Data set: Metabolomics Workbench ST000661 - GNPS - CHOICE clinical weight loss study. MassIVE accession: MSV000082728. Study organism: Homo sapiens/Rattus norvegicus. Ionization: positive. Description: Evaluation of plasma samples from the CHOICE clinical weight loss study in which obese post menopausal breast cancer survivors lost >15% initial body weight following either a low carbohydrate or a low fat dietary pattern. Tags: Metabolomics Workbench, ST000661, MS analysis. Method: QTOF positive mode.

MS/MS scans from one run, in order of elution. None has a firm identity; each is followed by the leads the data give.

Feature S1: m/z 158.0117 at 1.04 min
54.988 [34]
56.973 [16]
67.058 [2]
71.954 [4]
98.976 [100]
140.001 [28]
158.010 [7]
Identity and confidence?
Likely inorganic or metal-containing ion.

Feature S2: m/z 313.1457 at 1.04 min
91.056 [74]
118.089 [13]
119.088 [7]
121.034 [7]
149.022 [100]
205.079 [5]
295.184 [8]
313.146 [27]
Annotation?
Composition C19H21O4+; not identified further. A better scan would help confirm this.

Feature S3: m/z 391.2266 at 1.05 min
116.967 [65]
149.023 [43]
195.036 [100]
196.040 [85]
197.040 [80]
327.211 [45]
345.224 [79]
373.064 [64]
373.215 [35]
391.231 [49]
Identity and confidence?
Neutral losses: H2O to 373.215, CH2O2 + H2O to 327.211.
